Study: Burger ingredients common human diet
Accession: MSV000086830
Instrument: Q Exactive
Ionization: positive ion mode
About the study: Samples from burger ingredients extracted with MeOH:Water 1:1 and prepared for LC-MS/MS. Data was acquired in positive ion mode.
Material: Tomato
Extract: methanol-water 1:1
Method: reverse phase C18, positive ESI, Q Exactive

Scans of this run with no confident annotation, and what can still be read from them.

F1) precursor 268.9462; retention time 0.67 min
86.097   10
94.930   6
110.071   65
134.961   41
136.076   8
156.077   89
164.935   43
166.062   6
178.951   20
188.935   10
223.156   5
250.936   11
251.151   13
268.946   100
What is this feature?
Reads as inorganic or metal-containing ion. This scan alone may not settle the call. Estimated probability 0.78.

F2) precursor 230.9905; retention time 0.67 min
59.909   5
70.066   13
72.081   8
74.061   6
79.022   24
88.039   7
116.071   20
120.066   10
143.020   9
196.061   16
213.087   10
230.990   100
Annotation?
Unassigned.

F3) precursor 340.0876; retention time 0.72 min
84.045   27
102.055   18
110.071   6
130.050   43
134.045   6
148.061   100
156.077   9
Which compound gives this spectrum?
Small ions: 156.077 C6H10N3O2+, 148.061 C5H10NO4+, 130.050 C5H8NO3+, 110.071 C5H8N3+, 102.055 C4H8NO2+, 84.045 C4H6NO+. Commonly read as 84.045 (glutamate or glutamine fragment), though other structures fit.

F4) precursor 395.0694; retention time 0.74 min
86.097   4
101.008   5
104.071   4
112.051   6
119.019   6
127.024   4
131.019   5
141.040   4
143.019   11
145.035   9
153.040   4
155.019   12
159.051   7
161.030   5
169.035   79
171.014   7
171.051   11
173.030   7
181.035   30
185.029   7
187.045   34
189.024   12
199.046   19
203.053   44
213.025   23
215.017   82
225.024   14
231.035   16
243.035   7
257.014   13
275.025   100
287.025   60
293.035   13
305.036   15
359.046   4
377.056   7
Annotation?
Small ions: 112.051 C4H6N3O+. Ranked ion formulas (unconfirmed): C14H16N2NaO10+ 0.31.

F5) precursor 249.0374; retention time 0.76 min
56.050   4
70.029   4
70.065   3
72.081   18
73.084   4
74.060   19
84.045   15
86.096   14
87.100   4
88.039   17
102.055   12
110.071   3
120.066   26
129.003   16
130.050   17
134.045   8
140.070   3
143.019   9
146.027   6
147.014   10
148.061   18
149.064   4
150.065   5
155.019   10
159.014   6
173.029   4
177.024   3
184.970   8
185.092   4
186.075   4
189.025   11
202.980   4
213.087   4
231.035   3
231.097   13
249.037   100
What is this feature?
Small ions: 130.050 C5H8NO3+, 120.066 C4H10NO3+, 110.071 C5H8N3+, 102.055 C4H8NO2+, 88.039 C3H6NO2+, 84.045 C4H6NO+, 74.060 C3H8NO+, 72.081 C4H10N+, 70.065 C4H8N+, 70.029 C3H4NO+, 56.050 C3H6N+. Commonly read as 84.045 (glutamate or glutamine fragment), though other structures fit.

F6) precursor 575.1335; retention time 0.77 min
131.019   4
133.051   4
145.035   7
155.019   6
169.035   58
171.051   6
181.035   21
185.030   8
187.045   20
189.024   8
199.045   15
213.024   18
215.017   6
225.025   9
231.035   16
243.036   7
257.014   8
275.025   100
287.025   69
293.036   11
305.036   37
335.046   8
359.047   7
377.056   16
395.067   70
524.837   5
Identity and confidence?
Ranked ion formulas (unconfirmed): C20H28N2NaO16+ 0.13.

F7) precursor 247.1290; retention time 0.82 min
55.055   5 <C4H7+>
72.081   93 <C4H10N+>
86.097   100 <C5H12N+>
87.100   4
130.050   6 <C5H8NO3+>
148.061   36 <C5H10NO4+ (loss of C5H9NO)>
183.113   4 <C9H15N2O2+ (loss of CH2O2 + H2O)>
247.129   19 <precursor>
Which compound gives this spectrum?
Likely Val-Glu, CC(C)C(N)C(=O)NC(CCC(=O)O)C(=O)O or a close isomer (C10H18N2O5, [M+H]+). Estimated probability 0.73.
Structure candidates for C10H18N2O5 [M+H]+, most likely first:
0.73 Val-Glu, CC(C)C(N)C(=O)NC(CCC(=O)O)C(=O)O
0.27 not listed

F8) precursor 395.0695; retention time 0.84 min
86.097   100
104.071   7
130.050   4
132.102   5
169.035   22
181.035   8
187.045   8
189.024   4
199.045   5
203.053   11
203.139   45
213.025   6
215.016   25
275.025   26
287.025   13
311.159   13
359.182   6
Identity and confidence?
Small ions: 104.071 C4H10NO2+, 86.097 C5H12N+. Commonly read as 86.097 (leucine or isoleucine immonium), though other structures fit.

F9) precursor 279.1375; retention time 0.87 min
56.050   13 <C3H6N+>
70.065   10 <C4H8N+>
74.024   14 <C2H4NO2+>
75.027   11 <C3H7S+>
84.045   26 <C4H6NO+>
86.097   45 <C5H12N+>
102.055   10 <C4H8NO2+>
104.053   16 <C4H10NS+>
130.050   24 <C5H8NO3+>
133.032   10 <C5H9O2S+>
148.061   4 <C5H10NO4+>
149.027   6 <C5H9O3S+>
150.058   38 <C5H12NO2S+>
166.053   100 <C5H12NO3S+>
167.082   38 <C8H11N2O2+>
180.102   10 <C10H14NO2+ (loss of CH9NO2S)>
213.087   23
215.085   7 <C9H15N2O2S+ (loss of C2H8O2)>
215.139   27 <C10H19N2O3+ (loss of CH4OS)>
243.080   5
261.010   5
261.090   21
279.137   38 <precursor>
Which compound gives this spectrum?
C11H23N2O4S+; most likely C11H22N2O4S as [M+H]+. No structure assigned. Likely class: Carboxylic acids and derivatives. Estimated probability 0.75.

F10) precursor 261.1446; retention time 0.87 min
86.097   100 <C5H12N+>
130.050   4 <C5H8NO3+>
132.102   9 <C6H14NO2+>
148.060   22 <C5H10NO4+>
261.145   11 <precursor>
Identity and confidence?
Likely Leu-Glu, CC(C)CC(N)C(=O)NC(CCC(=O)O)C(=O)O or a close isomer (C11H20N2O5, [M+H]+). Likely class: Carboxylic acids and derivatives. Estimated probability 0.88.
Structure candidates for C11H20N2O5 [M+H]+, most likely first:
0.88 Leu-Glu, CC(C)CC(N)C(=O)NC(CCC(=O)O)C(=O)O
0.12 not listed

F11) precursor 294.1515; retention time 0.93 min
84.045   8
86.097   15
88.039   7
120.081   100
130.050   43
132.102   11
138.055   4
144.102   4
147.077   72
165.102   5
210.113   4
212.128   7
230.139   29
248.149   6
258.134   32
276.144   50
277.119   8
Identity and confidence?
Small ions: 132.102 C6H14NO2+, 120.081 C8H10N+, 88.039 C3H6NO2+, 86.097 C5H12N+, 84.045 C4H6NO+. Commonly read as 120.081 (phenylalanine immonium), though other structures fit.

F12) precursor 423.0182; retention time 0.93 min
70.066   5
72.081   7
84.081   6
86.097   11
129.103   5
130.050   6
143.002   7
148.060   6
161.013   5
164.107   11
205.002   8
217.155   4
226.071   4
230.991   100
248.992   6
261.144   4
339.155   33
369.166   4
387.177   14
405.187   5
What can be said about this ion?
Small ions: 164.107 C10H14NO+, 130.050 C5H8NO3+, 86.097 C5H12N+, 84.081 C5H10N+, 72.081 C4H10N+, 70.066 C4H8N+.

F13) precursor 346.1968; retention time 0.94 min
72.081   100 <C4H10N+>
86.097   8 <C5H12N+>
133.061   4 <C4H9N2O3+>
136.062   11
148.061   19 <C5H10NO4+>
171.149   77 <C9H19N2O+>
185.165   4 <C10H21N2O+>
186.169   6
199.144   35 <C10H19N2O2+>
247.129   12 <C10H19N2O5+ (loss of C5H9NO)>
What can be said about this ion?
[M+H]+ of C15H27N3O6; a weak lead is Val-Val-Glu, CC(C)C(N)C(=O)NC(C(=O)NC(CCC(=O)O)C(=O)O)C(C)C or something close to it. Estimated probability 0.64.
Structure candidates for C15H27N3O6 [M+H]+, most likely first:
0.64 Val-Val-Glu, CC(C)C(N)C(=O)NC(C(=O)NC(CCC(=O)O)C(=O)O)C(C)C
0.36 not listed

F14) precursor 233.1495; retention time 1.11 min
56.050   8 <C3H6N+>
72.081   5 <C4H10N+>
74.060   100 <C3H8NO+>
86.097   72 <C5H12N+>
87.100   8
120.066   5 <C4H10NO3+>
120.081   5 <C8H10N+>
132.102   27 <C6H14NO2+>
187.144   16 <C9H19N2O2+ (loss of CH2O2)>
204.066   6
215.140   6 <C10H19N2O3+ (loss of H2O)>
233.150   18 <precursor>
Which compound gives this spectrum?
C10H21N2O4+; most likely C10H20N2O4 as [M+H]+. No structure assigned. Estimated probability 0.98.
Structure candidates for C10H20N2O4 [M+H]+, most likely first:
0.30 Threonylleucine, CC(C)CC(NC(=O)C(N)C(C)O)C(=O)O
0.10 Thr-Ile, CCC(C)C(NC(=O)C(N)C(C)O)C(=O)O
0.60 not listed

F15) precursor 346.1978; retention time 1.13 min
72.081   68 <C4H10N+>
86.097   100 <C5H12N+>
120.081   57 <C8H10N+>
152.057   5
166.086   53 <C9H12NO2+>
185.165   87 <C10H21N2O+>
213.160   33 <C11H21N2O2+>
233.113   6 <C9H17N2O5+>
247.129   6 <C10H19N2O5+ (loss of C5H9NO)>
Annotation?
[M+H]+ of C15H27N3O6; a weak lead is Leu-Asp-Val, CC(C)CC(N)C(=O)NC(CC(=O)O)C(=O)NC(C(=O)O)C(C)C or something close to it. Estimated probability 0.50.

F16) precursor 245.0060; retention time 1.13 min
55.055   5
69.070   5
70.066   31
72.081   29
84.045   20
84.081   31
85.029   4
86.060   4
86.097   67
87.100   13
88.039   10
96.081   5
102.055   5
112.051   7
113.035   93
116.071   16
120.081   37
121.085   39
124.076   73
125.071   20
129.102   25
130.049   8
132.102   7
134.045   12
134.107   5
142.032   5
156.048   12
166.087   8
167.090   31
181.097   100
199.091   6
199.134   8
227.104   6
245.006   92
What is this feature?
Small ions: 113.035 C4H5N2O2+, 112.051 C4H6N3O+, 88.039 C3H6NO2+, 84.045 C4H6NO+. Commonly read as 84.045 (glutamate or glutamine fragment), though other structures fit.
